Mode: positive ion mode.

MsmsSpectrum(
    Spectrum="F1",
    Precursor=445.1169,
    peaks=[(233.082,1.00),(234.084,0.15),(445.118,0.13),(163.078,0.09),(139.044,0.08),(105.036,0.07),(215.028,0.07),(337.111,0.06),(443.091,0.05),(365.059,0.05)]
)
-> Candidate ion formulas, none certain: C20H21N4O6S+ (93% of fragment height). It comes off at 1.5 min.

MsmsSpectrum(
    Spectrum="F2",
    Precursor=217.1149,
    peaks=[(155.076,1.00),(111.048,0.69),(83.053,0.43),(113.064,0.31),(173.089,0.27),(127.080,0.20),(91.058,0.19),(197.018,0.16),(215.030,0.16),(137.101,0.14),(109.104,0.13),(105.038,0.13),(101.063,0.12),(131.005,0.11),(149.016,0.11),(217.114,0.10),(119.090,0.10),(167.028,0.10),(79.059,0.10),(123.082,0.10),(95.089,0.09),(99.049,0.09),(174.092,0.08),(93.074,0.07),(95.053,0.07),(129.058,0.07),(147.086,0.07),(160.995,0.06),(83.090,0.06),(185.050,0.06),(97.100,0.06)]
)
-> By mass alone: 109.104 C8H13+. It comes off at 3.0 min.

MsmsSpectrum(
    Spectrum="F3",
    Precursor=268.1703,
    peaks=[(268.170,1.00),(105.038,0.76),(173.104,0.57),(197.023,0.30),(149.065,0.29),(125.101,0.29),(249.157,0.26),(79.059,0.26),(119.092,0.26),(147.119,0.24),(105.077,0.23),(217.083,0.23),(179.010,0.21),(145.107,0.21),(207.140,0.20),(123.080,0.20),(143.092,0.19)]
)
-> Best ion formula, uncertain: C18H22NO+. It comes off at 4.8 min.

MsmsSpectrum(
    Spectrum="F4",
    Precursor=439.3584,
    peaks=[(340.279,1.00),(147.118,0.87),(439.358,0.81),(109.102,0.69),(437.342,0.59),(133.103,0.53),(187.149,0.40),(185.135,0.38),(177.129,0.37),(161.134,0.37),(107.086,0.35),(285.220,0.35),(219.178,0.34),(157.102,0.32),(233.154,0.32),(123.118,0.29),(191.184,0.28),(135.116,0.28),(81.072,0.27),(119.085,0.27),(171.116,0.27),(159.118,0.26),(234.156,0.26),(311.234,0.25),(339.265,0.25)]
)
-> Best ion formula, uncertain: C30H47O2+. Estimated probability 0.65. It comes off at 8.8 min.
Peak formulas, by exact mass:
  81.072: C6H9+
  107.086: C8H11+
  109.102: C8H13+
  119.085: C9H11+
  123.118: C9H15+
  133.103: C10H13+
  135.116: C10H15+
  147.118: C11H15+
  157.102: C12H13+
  159.118: C12H15+
  161.134: C12H17+
  171.116: C13H15+
  177.129: C12H17O+
  185.135: C14H17+
  187.149: C14H19+
  233.154: C15H21O2+
  285.220: C20H29O+
  439.358: precursor

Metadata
Sample origin: Homo sapiens
MS platform: maXis
Preparation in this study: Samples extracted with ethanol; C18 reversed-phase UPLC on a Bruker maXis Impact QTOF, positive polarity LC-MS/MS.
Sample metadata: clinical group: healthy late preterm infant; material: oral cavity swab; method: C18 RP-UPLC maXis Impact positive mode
